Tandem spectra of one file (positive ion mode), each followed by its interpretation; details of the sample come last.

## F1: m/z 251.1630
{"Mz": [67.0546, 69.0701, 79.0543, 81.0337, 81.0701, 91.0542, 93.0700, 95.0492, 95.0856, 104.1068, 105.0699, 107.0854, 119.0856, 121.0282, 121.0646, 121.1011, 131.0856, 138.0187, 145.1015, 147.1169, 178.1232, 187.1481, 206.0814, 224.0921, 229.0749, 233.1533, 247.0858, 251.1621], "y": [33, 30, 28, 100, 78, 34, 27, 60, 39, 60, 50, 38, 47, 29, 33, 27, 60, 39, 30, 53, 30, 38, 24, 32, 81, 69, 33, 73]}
Losses from the precursor: H2O to 233.1533, CH2O2 + H2O to 187.1481. By mass alone: 131.0856 C10H11+, 104.1068 C5H14NO+, 81.0701 C6H9+. Possible markers: 104.1068 (choline). Formula: undetermined. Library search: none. Retention 3.0 min.

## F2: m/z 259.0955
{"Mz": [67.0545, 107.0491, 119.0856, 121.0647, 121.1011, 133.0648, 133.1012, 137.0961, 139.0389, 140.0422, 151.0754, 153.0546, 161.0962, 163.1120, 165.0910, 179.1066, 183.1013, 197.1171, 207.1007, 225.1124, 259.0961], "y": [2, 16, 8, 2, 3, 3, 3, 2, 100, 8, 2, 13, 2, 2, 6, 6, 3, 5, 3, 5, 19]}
Likely formula C15H14O4 ([M+H]+, ion C15H15O4+). Retention 3.0 min.
Chance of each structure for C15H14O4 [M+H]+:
- Apigeniflavan, Oc1ccc(C2CCc3c(O)cc(O)cc3O2)cc1 (0.13)
- 5'-Hydroxyequol, Oc1ccc(C2COc3cc(O)cc(O)c3C2)cc1 (0.11)
- none of these (0.76)

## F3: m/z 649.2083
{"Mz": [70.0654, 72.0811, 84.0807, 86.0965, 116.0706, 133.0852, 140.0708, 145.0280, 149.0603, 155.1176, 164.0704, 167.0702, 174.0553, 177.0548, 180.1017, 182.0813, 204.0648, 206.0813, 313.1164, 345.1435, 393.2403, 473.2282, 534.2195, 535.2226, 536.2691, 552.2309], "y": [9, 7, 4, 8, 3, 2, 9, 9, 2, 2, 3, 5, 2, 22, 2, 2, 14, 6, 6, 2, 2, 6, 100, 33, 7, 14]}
By mass alone: 86.0965 C5H12N+, 72.0811 C4H10N+, 70.0654 C4H8N+. Formula: undetermined. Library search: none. Retention 3.0 min.

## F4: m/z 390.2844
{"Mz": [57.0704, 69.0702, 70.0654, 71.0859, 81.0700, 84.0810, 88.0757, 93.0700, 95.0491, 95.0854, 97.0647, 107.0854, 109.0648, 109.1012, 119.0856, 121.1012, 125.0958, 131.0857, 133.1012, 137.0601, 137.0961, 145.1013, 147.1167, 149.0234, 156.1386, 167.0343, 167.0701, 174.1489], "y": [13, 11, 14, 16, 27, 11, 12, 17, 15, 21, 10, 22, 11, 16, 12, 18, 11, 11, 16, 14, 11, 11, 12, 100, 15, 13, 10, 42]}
Best ion formula, uncertain: C20H40NO6+. Retention 3.0 min.

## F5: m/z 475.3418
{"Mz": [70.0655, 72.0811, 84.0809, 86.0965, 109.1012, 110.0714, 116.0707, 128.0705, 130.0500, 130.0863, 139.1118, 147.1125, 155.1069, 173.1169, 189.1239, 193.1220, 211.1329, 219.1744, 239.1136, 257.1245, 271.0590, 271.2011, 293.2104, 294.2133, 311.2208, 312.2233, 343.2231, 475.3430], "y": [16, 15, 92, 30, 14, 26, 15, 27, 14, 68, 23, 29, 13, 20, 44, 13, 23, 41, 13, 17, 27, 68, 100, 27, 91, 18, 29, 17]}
By mass alone: 147.1125 C6H15N2O2+, 86.0965 C5H12N+, 84.0809 C5H10N+. Possible markers: 86.0965 (leucine or isoleucine immonium), 84.0809 (lysine or pipecolate immonium). Formula: undetermined. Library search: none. Retention 3.0 min.

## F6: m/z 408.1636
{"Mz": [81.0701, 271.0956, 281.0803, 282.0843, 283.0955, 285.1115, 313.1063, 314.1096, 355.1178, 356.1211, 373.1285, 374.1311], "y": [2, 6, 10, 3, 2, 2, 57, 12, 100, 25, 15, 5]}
Losses from the precursor: H2O + NH3 to 373.1285. Likely formula C20H22O8 ([M+NH4]+, ion C20H26NO8+). Retention 3.0 min.
Chance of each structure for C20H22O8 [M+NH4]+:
- COc1cc(CCC(=O)O)cc(-c2cc(CCC(=O)O)cc(OC)c2O)c1O (0.43)
- COc1ccc(-c2c(C(=O)O)cc(OC)c(OC)c2OC)c(CCC(=O)O)c1 (0.05)
- none of these (0.52)

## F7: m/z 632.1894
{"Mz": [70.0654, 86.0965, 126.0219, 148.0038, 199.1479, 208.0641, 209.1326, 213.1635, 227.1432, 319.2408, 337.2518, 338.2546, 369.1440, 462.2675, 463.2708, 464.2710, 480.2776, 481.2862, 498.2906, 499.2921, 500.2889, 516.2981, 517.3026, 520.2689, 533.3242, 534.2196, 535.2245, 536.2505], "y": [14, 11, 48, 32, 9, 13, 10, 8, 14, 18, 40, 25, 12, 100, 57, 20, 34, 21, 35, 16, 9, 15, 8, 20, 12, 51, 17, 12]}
By mass alone: 86.0965 C5H12N+, 70.0654 C4H8N+. Formula: undetermined. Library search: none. Retention 3.0 min.

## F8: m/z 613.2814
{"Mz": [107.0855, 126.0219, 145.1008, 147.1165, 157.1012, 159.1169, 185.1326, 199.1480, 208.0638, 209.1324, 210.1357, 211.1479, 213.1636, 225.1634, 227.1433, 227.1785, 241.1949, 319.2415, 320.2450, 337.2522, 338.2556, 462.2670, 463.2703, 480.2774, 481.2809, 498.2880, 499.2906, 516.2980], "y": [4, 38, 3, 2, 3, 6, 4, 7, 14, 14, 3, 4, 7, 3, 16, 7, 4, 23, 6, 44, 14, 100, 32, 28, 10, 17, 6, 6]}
[M+NH4]+ of C26H45NO10S2; a weak lead is 3-Sulfocholyltaurine, CC(CCC(=O)NCCS(=O)(=O)O)C1CCC2C3C(O)CC4CC(OS(=O)(=O)O)CCC4(C)C3CC(O)C12C or something close to it. Likely class: Steroids and steroid derivatives. Retention 3.0 min.
Chance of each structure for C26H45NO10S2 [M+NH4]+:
- 3-Sulfocholyltaurine, CC(CCC(=O)NCCS(=O)(=O)O)C1CCC2C3C(O)CC4CC(OS(=O)(=O)O)CCC4(C)C3CC(O)C12C (0.28)
- CC(CCC(=O)NCCS(=O)(=O)O)C1CCC2C3C(OS(=O)(=O)O)CC4CC(O)CCC4(C)C3CC(O)C12C (0.14)
- CC(CCC(=O)NCCS(=O)(=O)O)C1CCC2C3C(O)CC4CC(O)CCC4(C)C3CC(OS(=O)(=O)O)C12C (in silico) (0.03)
- none of these (0.55)

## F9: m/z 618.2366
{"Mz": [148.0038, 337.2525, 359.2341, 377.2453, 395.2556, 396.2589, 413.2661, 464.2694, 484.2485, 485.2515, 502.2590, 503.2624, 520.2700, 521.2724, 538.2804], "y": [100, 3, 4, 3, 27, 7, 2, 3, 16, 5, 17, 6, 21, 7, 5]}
[M+Na]+ of C26H45NO10S2; a weak lead is 3-Sulfocholyltaurine, CC(CCC(=O)NCCS(=O)(=O)O)C1CCC2C3C(O)CC4CC(OS(=O)(=O)O)CCC4(C)C3CC(O)C12C or something close to it. Likely class: Steroids and steroid derivatives. Retention 3.0 min.
Chance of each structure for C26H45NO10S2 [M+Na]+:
- 3-Sulfocholyltaurine, CC(CCC(=O)NCCS(=O)(=O)O)C1CCC2C3C(O)CC4CC(OS(=O)(=O)O)CCC4(C)C3CC(O)C12C (0.14)
- CC(CCC(=O)NCCS(=O)(=O)O)C1CCC2C3C(OS(=O)(=O)O)CC4CC(O)CCC4(C)C3CC(O)C12C (0.09)
- CC(CCC(=O)NCCS(=O)(=O)O)C1CCC2C3C(OS(=O)(=O)O)C(O)C4CC(O)CCC4(C)C3CCC12C (0.07)
- none of these (0.70)

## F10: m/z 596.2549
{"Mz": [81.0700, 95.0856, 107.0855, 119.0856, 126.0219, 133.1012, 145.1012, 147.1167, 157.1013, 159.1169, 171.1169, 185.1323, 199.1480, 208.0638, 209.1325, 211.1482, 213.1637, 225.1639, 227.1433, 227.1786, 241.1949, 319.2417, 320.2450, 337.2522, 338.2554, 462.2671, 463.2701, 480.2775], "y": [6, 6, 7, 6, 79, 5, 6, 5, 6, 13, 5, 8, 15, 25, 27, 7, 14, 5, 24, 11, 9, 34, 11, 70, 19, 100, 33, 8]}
[M+H]+ of C26H45NO10S2; a weak lead is 3-Sulfocholyltaurine, CC(CCC(=O)NCCS(=O)(=O)O)C1CCC2C3C(O)CC4CC(OS(=O)(=O)O)CCC4(C)C3CC(O)C12C or something close to it. Retention 3.1 min.
Chance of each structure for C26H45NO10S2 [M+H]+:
- 3-Sulfocholyltaurine, CC(CCC(=O)NCCS(=O)(=O)O)C1CCC2C3C(O)CC4CC(OS(=O)(=O)O)CCC4(C)C3CC(O)C12C (0.40)
- CC(CCC(=O)NCCS(=O)(=O)O)C1CCC2C3C(OS(=O)(=O)O)CC4CC(O)CCC4(C)C3CC(O)C12C (0.13)
- CC(CCC(=O)NCCS(=O)(=O)O)C1CCC2C3C(OS(=O)(=O)O)C(O)C4CC(O)CCC4(C)C3CCC12C (0.06)
- none of these (0.41)

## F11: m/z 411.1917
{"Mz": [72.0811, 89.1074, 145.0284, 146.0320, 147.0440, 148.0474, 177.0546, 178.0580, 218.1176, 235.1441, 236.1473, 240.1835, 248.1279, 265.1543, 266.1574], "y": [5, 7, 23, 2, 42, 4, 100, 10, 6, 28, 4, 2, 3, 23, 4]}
[M+H]+ of C23H26N2O5, probably COc1cc(C=CC(=O)NCCCCNC(=O)C=Cc2ccc(O)cc2)ccc1O. Likely class: Cinnamic acids and derivatives. Retention 3.1 min.
Chance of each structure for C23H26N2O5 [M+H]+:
- COc1cc(C=CC(=O)NCCCCNC(=O)C=Cc2ccc(O)cc2)ccc1O (0.71)
- Coumaroyl feruloylputrescine, COc1cc(C=CC(=O)N(CCCCN)C(=O)C=Cc2ccc(O)cc2)ccc1O (0.04)
- none of these (0.25)

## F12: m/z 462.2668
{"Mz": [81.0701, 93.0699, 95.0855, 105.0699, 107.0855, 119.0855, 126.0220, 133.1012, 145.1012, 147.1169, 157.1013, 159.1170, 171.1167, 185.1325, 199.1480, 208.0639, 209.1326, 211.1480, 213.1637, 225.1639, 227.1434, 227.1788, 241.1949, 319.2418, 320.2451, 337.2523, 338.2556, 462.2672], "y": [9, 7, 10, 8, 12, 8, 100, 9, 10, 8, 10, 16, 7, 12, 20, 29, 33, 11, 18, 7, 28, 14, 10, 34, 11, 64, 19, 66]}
Best ion formula, uncertain: C26H40NO4S+. Retention 3.1 min.

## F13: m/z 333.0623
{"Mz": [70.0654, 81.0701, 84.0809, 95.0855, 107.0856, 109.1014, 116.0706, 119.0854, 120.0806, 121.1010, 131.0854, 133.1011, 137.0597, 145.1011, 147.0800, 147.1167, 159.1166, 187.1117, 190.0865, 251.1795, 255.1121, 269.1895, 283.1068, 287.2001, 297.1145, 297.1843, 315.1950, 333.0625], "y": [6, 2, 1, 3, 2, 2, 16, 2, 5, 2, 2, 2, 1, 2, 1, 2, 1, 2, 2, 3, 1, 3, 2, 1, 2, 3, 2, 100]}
[M+Na]+ of C12H14N4O4S, probably Sulfadimethoxine, COc1cc(NS(=O)(=O)c2ccc(N)cc2)nc(OC)n1. Likely class: Benzene and substituted derivatives. Another ion of the same compound would help confirm this. Retention 3.1 min.

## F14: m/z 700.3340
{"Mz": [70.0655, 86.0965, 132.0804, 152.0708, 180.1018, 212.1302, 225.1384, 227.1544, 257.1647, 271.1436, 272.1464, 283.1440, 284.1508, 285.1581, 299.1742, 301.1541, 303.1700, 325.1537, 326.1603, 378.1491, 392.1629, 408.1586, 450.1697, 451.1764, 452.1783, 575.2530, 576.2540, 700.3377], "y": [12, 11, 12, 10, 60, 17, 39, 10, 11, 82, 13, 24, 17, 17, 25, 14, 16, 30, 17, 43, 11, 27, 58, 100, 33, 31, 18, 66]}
By mass alone: 132.0804 C9H10N+, 86.0965 C5H12N+, 70.0655 C4H8N+. Formula: undetermined. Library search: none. Retention 3.1 min.

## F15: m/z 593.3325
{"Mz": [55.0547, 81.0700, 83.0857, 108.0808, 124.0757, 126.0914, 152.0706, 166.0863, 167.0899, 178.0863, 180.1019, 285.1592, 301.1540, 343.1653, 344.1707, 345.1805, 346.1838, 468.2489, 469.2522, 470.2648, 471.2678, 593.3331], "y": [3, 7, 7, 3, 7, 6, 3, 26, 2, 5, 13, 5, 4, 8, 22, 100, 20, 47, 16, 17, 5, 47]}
[M+H]+ of C33H44N4O6; best candidate, uncertain: Urobilinogen, CCC1=C(C)C(Cc2[nH]c(Cc3[nH]c(CC4NC(=O)C(C)=C4CC)c(C)c3CCC(=O)O)c(CCC(=O)O)c2C)NC1=O. Retention 3.2 min.
Chance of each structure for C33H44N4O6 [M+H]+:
- Urobilinogen, CCC1=C(C)C(Cc2[nH]c(Cc3[nH]c(CC4NC(=O)C(C)=C4CC)c(C)c3CCC(=O)O)c(CCC(=O)O)c2C)NC1=O (0.54)
- none of these (0.46)

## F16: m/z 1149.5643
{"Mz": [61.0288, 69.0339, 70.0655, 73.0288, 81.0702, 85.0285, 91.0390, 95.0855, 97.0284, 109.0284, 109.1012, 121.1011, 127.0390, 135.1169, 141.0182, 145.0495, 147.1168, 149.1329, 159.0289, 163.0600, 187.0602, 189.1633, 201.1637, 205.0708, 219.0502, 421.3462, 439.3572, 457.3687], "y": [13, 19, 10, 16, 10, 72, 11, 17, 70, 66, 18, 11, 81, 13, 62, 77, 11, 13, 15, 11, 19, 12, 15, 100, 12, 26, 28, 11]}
By mass alone: 109.1012 C8H13+, 95.0855 C7H11+, 85.0285 C4H5O2+. Formula: undetermined. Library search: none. Retention 3.2 min.

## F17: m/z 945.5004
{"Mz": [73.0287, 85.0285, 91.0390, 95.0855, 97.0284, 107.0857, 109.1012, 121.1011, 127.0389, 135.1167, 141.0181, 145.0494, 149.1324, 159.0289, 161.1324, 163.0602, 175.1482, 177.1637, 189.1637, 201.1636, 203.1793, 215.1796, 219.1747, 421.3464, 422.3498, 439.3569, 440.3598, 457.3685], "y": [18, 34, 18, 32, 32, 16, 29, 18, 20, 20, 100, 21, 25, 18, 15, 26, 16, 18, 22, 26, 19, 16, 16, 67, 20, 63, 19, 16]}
By mass alone: 109.1012 C8H13+, 95.0855 C7H11+, 85.0285 C4H5O2+. Formula: undetermined. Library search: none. Retention 3.2 min.

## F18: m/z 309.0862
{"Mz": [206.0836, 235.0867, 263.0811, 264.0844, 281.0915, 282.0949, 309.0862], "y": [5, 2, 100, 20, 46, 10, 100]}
Losses from the precursor: CO to 281.0915, CH2O2 to 263.0811. [M+H]+ of C17H12N2O4, probably Flazin, O=C(O)c1cc2c([nH]c3ccccc32)c(-c2ccc(CO)o2)n1. Retention 3.3 min.
Chance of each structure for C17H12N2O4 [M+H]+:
- Flazin, O=C(O)c1cc2c([nH]c3ccccc32)c(-c2ccc(CO)o2)n1 (0.75)
- none of these (0.25)

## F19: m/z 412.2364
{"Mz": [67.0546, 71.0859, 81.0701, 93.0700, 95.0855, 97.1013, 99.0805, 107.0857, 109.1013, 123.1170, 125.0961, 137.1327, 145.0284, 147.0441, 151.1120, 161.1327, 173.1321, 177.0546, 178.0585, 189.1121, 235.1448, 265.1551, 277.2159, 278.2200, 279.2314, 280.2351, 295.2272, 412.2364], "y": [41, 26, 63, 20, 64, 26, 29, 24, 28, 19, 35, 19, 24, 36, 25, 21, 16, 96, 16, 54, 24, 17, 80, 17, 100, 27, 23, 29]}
Best ion formula, uncertain: C18H38NO7S+. This scan alone may not settle the call. Retention 3.3 min.

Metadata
Organism or sample type: Mus musculus
Acquired on: Q Exactive
Preparation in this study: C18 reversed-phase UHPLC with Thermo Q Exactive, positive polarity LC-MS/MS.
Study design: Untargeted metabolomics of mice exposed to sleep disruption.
Strain: C57BL/6N
Method: C18 reversed-phase UHPLC, positive mode, Q Exactive
Treatment: sleep disruption (group not specified)
Data set: ONR MouseStudy
